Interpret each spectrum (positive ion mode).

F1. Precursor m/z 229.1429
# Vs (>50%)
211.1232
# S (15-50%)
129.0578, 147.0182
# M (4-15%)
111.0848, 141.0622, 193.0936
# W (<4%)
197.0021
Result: Ion formula probably C12H21O4+. A better scan would help confirm this. Some main peaks are unassigned, so the spectrum may be mixed. Retention time: 7.8 min.

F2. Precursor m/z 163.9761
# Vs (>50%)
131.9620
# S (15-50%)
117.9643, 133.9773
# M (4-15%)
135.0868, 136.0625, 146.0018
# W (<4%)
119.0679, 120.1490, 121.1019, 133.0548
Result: Likely inorganic or metal-containing ion. A better scan would help confirm this. Retention time: 7.8 min.

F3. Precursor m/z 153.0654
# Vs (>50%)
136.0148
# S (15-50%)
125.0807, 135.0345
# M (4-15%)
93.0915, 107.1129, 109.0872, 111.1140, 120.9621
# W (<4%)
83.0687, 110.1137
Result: Ion formula probably C7H9N2O2+. A better scan would help confirm this. Some main peaks are unassigned, so the spectrum may be mixed. Retention time: 7.8 min.

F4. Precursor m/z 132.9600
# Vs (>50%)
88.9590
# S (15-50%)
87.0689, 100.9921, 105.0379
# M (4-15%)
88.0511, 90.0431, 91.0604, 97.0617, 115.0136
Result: Likely inorganic or metal-containing ion. A better scan would help confirm this. Retention time: 7.8 min.

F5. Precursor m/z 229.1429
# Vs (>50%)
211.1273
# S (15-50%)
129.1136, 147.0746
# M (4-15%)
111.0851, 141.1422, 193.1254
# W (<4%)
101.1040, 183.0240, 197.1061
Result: Ion formula probably C12H21O4+. A better scan would help confirm this. Some main peaks are unassigned, so the spectrum may be mixed. Retention time: 7.8 min.

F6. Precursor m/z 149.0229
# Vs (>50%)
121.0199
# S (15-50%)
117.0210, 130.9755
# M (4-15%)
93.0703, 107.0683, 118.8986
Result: Ion formula probably C8H5O3+. A better scan would help confirm this. Some main peaks are unassigned, so the spectrum may be mixed. Retention time: 7.8 min.

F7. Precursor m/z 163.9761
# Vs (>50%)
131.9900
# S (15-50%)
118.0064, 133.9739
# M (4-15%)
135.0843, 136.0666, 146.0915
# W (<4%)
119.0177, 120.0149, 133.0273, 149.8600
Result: Likely inorganic or metal-containing ion. A better scan would help confirm this. Retention time: 7.8 min.

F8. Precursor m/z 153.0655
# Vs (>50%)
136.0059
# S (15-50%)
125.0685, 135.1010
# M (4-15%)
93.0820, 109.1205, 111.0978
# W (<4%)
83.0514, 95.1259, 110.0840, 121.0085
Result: The ion is C7H9N2O2+. A better scan would help confirm this. Some main peaks are unassigned, so the spectrum may be mixed. Retention time: 7.8 min.

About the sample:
Species: Homo sapiens
MS platform: LTQ Orbitrap Velos (Thermo Scientific)
Preparation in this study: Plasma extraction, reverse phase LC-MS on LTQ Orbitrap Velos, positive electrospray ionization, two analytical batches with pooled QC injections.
This injection: material: maternal plasma
Project: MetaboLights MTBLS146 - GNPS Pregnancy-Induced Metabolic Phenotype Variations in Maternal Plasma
Tags: Homo sapiens
